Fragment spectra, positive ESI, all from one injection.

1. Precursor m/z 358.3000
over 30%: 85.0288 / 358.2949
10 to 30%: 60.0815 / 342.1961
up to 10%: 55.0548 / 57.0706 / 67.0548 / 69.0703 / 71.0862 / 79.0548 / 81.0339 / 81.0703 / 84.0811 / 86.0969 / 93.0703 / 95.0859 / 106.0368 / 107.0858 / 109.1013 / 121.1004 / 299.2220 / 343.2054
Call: By mass alone: 95.0859 C7H11+, 85.0288 C4H5O2+, 81.0703 C6H9+, 60.0815 C3H10N+. No confident formula. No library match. Observed at 347 s.

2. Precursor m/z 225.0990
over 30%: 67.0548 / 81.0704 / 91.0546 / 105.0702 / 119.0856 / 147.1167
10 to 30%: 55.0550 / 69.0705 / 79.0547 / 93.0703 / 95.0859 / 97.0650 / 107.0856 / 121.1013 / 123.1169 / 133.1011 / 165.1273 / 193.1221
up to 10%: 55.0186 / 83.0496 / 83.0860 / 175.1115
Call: By mass alone: 121.1013 C9H13+, 119.0856 C9H11+, 107.0856 C8H11+, 105.0702 C8H9+, 95.0859 C7H11+, 93.0703 C7H9+, 91.0546 C7H7+, 83.0860 C6H11+, 81.0704 C6H9+, 79.0547 C6H7+, 69.0705 C5H9+, 67.0548 C5H7+, 55.0550 C4H7+, 55.0186 C3H3O+. No confident formula. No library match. Observed at 348 s.

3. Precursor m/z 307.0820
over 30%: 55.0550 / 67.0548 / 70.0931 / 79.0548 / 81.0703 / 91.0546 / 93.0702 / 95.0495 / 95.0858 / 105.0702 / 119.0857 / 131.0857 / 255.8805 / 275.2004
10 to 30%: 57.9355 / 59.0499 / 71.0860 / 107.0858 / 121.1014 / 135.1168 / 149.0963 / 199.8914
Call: By mass alone: 131.0857 C10H11+, 121.1014 C9H13+, 119.0857 C9H11+, 107.0858 C8H11+, 105.0702 C8H9+, 95.0858 C7H11+, 93.0702 C7H9+, 91.0546 C7H7+, 81.0703 C6H9+, 79.0548 C6H7+, 71.0860 C5H11+, 67.0548 C5H7+, 59.0499 C3H7O+, 55.0550 C4H7+. Ranked ion formulas (unconfirmed): C15H15O7+ (score 0.31, explains 80%). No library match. Observed at 348 s.

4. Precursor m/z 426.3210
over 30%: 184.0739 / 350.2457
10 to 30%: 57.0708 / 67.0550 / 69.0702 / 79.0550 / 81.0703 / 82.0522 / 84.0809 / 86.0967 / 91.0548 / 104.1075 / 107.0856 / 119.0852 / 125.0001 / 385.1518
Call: By mass alone: 107.0856 C8H11+, 104.1075 C5H14NO+, 91.0548 C7H7+, 86.0967 C5H12N+, 84.0809 C5H10N+, 81.0703 C6H9+, 79.0550 C6H7+, 69.0702 C5H9+, 67.0550 C5H7+, 57.0708 C4H9+. No confident formula. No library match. Observed at 349 s.

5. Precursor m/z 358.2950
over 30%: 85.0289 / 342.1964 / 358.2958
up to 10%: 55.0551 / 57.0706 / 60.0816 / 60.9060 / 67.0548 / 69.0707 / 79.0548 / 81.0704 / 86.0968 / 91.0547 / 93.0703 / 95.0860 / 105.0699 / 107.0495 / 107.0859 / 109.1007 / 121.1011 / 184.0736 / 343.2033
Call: Ion formula C20H40NO4+; adduct and structure open. This scan alone may not settle the call. Estimated probability 0.93. Observed at 349 s.
Peak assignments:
- 358.2958: C20H40NO4+ (precursor)
- 121.1011: C9H13+
- 109.1007: C8H13+
- 107.0495: C7H7O+
- 105.0699: C8H9+
- 95.0860: C7H11+
- 93.0703: C7H9+
- 91.0547: C7H7+
- 86.0968: C5H12N+
- 85.0289: C4H5O2+
- 81.0704: C6H9+
- 79.0548: C6H7+
- 69.0707: C5H9+
- 67.0548: C5H7+
- 60.0816: C3H10N+
- 57.0706: C4H9+
- 55.0551: C4H7+

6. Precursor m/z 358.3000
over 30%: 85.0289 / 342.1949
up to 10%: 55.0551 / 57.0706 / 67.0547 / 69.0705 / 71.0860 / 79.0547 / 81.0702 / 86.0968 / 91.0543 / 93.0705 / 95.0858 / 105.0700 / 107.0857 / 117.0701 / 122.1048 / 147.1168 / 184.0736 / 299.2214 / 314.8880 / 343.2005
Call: By mass alone: 117.0701 C9H9+, 95.0858 C7H11+, 93.0705 C7H9+, 91.0543 C7H7+, 86.0968 C5H12N+, 85.0289 C4H5O2+, 81.0702 C6H9+, 79.0547 C6H7+, 71.0860 C5H11+, 69.0705 C5H9+, 67.0547 C5H7+, 57.0706 C4H9+. No confident formula. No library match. Observed at 349 s.

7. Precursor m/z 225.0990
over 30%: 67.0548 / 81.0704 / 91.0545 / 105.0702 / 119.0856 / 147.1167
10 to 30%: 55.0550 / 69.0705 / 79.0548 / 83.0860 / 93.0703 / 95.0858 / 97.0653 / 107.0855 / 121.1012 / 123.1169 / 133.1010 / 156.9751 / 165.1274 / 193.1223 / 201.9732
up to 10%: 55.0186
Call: By mass alone: 119.0856 C9H11+, 105.0702 C8H9+, 95.0858 C7H11+, 93.0703 C7H9+, 91.0545 C7H7+, 83.0860 C6H11+, 81.0704 C6H9+, 79.0548 C6H7+, 69.0705 C5H9+, 67.0548 C5H7+, 55.0550 C4H7+, 55.0186 C3H3O+. No confident formula. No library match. Observed at 350 s.

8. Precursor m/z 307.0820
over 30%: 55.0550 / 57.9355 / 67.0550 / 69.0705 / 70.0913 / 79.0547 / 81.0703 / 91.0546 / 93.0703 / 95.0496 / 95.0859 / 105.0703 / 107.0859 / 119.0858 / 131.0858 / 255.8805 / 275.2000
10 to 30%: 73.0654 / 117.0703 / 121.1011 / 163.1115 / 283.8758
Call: By mass alone: 131.0858 C10H11+, 119.0858 C9H11+, 117.0703 C9H9+, 107.0859 C8H11+, 105.0703 C8H9+, 95.0859 C7H11+, 93.0703 C7H9+, 91.0546 C7H7+, 81.0703 C6H9+, 79.0547 C6H7+, 69.0705 C5H9+, 67.0550 C5H7+, 55.0550 C4H7+. No confident formula. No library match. Observed at 350 s.

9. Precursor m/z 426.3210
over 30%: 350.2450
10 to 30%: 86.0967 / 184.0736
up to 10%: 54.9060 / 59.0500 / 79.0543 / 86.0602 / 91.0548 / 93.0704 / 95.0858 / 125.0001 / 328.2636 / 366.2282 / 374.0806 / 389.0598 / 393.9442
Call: Likely cholic acid, CC(CCC(=O)O)C1CCC2C3C(O)CC4CC(O)CCC4(C)C3CC(O)C12C or a close isomer (C24H40O5, [M+NH4]+). This scan alone may not settle the call. Estimated probability 0.74. Observed at 350 s.
Candidates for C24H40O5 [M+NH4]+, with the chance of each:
- cholic acid, CC(CCC(=O)O)C1CCC2C3C(O)CC4CC(O)CCC4(C)C3CC(O)C12C: 0.14
- 3alpha,11beta,12beta-Trihydroxy-5beta-cholan-24-oic Acid, CC(CCC(=O)O)C1CCC2C3CCC4CC(O)CCC4(C)C3C(O)C(O)C12C: 0.09
- Muricholic acid, CC(CCC(=O)O)C1CCC2C3C(O)C(O)C4CC(O)CCC4(C)C3CCC12C: 0.06
- Cygnocholic acid, CC(CCC(=O)O)C1CC(O)C2C3C(O)CC4CC(O)CCC4(C)C3CCC12C: 0.05
- 1,3,12-Trihydroxycholan-24-oic acid, CC(CCC(=O)O)C1CCC2C3CCC4CC(O)CC(O)C4(C)C3CC(O)C12C: 0.05
- none of these: 0.61
Peak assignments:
- 328.2636: C22H34NO+ loss of C2H10O4
- 95.0858: C7H11+
- 93.0704: C7H9+
- 91.0548: C7H7+
- 79.0543: C6H7+
- 59.0500: C3H7O+

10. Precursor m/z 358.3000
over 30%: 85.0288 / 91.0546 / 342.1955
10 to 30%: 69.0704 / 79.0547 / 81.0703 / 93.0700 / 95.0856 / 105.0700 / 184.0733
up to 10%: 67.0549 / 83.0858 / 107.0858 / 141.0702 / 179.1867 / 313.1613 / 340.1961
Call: By mass alone: 141.0702 C11H9+, 107.0858 C8H11+, 105.0700 C8H9+, 95.0856 C7H11+, 93.0700 C7H9+, 91.0546 C7H7+, 85.0288 C4H5O2+, 83.0858 C6H11+, 81.0703 C6H9+, 79.0547 C6H7+, 69.0704 C5H9+, 67.0549 C5H7+. No confident formula. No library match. Observed at 351 s.

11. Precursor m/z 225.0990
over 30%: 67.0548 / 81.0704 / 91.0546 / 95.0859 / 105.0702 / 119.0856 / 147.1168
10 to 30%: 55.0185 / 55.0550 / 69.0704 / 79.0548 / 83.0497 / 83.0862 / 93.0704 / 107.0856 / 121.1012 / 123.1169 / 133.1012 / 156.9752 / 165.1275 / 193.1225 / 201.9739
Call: By mass alone: 107.0856 C8H11+, 105.0702 C8H9+, 95.0859 C7H11+, 93.0704 C7H9+, 91.0546 C7H7+, 83.0862 C6H11+, 81.0704 C6H9+, 79.0548 C6H7+, 69.0704 C5H9+, 67.0548 C5H7+, 55.0550 C4H7+, 55.0185 C3H3O+. No confident formula. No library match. Observed at 351 s.

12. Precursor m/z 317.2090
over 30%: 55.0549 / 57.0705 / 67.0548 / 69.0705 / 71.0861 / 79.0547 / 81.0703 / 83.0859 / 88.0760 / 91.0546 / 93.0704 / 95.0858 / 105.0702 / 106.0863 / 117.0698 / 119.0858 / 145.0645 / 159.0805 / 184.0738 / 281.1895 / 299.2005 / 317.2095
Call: Mass differences fit H2O to 299.2005, 2 H2O to 281.1895. By mass alone: 119.0858 C9H11+, 106.0863 C4H12NO2+, 105.0702 C8H9+, 95.0858 C7H11+, 93.0704 C7H9+, 91.0546 C7H7+, 88.0760 C4H10NO+, 83.0859 C6H11+, 81.0703 C6H9+, 79.0547 C6H7+, 71.0861 C5H11+, 69.0705 C5H9+, 67.0548 C5H7+, 57.0705 C4H9+, 55.0549 C4H7+. No confident formula. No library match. Observed at 352 s.

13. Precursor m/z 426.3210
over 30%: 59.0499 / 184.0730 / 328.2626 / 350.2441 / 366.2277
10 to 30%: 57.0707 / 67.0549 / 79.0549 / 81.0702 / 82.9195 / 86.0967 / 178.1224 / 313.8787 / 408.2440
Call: By mass alone: 86.0967 C5H12N+, 81.0702 C6H9+, 79.0549 C6H7+, 67.0549 C5H7+, 59.0499 C3H7O+, 57.0707 C4H9+. No confident formula. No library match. Observed at 352 s.

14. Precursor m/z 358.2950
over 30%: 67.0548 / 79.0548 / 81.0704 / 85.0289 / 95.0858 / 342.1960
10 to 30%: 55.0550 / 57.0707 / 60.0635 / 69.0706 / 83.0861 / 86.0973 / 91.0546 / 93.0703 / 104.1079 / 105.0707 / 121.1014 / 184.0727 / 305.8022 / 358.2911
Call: Ion formula probably C20H40NO4+. Estimated probability 0.64. Observed at 352 s.
Peak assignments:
- 121.1014: C9H13+
- 105.0707: C8H9+
- 104.1079: C5H14NO+
- 95.0858: C7H11+
- 93.0703: C7H9+
- 91.0546: C7H7+
- 86.0973: C5H12N+
- 85.0289: C4H5O2+
- 83.0861: C6H11+
- 81.0704: C6H9+
- 79.0548: C6H7+
- 69.0706: C5H9+
- 67.0548: C5H7+
- 57.0707: C4H9+
- 55.0550: C4H7+

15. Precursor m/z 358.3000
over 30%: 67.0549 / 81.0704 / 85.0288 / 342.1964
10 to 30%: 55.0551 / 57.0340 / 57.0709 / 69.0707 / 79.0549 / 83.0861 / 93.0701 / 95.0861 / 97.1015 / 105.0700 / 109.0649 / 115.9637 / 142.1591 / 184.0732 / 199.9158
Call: By mass alone: 142.1591 C9H20N+, 105.0700 C8H9+, 97.1015 C7H13+, 95.0861 C7H11+, 93.0701 C7H9+, 85.0288 C4H5O2+, 83.0861 C6H11+, 81.0704 C6H9+, 79.0549 C6H7+, 69.0707 C5H9+, 67.0549 C5H7+, 57.0709 C4H9+, 57.0340 C3H5O+, 55.0551 C4H7+. No confident formula. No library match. Observed at 352 s.

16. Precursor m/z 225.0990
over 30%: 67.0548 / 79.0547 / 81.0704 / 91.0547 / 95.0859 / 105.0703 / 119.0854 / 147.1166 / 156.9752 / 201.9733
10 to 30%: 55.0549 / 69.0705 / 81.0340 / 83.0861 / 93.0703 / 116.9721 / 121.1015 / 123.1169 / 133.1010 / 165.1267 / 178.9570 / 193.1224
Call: By mass alone: 121.1015 C9H13+, 105.0703 C8H9+, 95.0859 C7H11+, 93.0703 C7H9+, 91.0547 C7H7+, 83.0861 C6H11+, 81.0704 C6H9+, 79.0547 C6H7+, 69.0705 C5H9+, 67.0548 C5H7+, 55.0549 C4H7+. No confident formula. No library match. Observed at 353 s.

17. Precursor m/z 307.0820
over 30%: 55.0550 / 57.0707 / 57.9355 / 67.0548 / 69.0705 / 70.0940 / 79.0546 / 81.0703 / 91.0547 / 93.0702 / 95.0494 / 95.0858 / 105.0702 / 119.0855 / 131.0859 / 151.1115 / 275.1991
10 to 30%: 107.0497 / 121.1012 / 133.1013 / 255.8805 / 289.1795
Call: By mass alone: 131.0859 C10H11+, 105.0702 C8H9+, 95.0858 C7H11+, 93.0702 C7H9+, 91.0547 C7H7+, 81.0703 C6H9+, 79.0546 C6H7+, 69.0705 C5H9+, 67.0548 C5H7+, 57.0707 C4H9+, 55.0550 C4H7+. No confident formula. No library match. Observed at 353 s.

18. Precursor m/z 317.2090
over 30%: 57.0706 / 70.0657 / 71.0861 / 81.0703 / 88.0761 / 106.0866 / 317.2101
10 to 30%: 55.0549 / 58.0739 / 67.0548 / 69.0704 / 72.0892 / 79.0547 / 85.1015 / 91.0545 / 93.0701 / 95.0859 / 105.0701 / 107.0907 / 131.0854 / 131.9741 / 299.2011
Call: Mass differences fit H2O to 299.2011. By mass alone: 106.0866 C4H12NO2+, 105.0701 C8H9+, 95.0859 C7H11+, 93.0701 C7H9+, 91.0545 C7H7+, 88.0761 C4H10NO+, 85.1015 C6H13+, 81.0703 C6H9+, 79.0547 C6H7+, 71.0861 C5H11+, 70.0657 C4H8N+, 69.0704 C5H9+, 67.0548 C5H7+, 57.0706 C4H9+, 55.0549 C4H7+. No confident formula. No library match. Observed at 353 s.

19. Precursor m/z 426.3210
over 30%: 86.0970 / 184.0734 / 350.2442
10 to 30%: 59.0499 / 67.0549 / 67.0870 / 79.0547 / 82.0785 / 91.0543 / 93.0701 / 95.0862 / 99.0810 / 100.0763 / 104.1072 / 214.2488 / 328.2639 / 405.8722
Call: By mass alone: 104.1072 C5H14NO+, 95.0862 C7H11+, 93.0701 C7H9+, 91.0543 C7H7+, 86.0970 C5H12N+, 79.0547 C6H7+, 67.0549 C5H7+, 59.0499 C3H7O+. No confident formula. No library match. Observed at 353 s.

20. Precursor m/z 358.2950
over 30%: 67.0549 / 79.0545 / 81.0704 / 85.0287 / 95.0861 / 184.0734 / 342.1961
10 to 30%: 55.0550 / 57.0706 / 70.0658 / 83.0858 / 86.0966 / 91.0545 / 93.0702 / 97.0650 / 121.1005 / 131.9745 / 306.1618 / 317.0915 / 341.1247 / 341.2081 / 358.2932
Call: By mass alone: 95.0861 C7H11+, 93.0702 C7H9+, 91.0545 C7H7+, 86.0966 C5H12N+, 85.0287 C4H5O2+, 83.0858 C6H11+, 81.0704 C6H9+, 79.0545 C6H7+, 70.0658 C4H8N+, 67.0549 C5H7+, 57.0706 C4H9+, 55.0550 C4H7+. No confident formula. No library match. Observed at 353 s.

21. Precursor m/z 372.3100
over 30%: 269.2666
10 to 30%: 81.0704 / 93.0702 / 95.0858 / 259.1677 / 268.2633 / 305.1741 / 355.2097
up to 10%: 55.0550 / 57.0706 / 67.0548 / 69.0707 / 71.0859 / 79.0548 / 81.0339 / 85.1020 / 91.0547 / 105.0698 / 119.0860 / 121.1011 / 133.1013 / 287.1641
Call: Ion formula probably C21H42NO4+. This scan alone may not settle the call. Observed at 354 s.

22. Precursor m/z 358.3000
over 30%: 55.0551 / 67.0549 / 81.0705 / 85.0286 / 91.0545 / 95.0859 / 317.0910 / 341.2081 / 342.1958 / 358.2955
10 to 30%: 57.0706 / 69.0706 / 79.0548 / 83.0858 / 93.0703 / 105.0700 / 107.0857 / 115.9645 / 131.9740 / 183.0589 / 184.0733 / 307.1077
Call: By mass alone: 107.0857 C8H11+, 105.0700 C8H9+, 95.0859 C7H11+, 93.0703 C7H9+, 91.0545 C7H7+, 85.0286 C4H5O2+, 83.0858 C6H11+, 81.0705 C6H9+, 79.0548 C6H7+, 69.0706 C5H9+, 67.0549 C5H7+, 57.0706 C4H9+, 55.0551 C4H7+. No confident formula. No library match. Observed at 354 s.

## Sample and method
Species: Papio
Acquired on: Q Exactive
Preparation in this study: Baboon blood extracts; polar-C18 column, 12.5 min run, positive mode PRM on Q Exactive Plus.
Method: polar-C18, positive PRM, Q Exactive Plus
Material: blood
Dataset: Massive UTEP BB Pos PRM 04192019
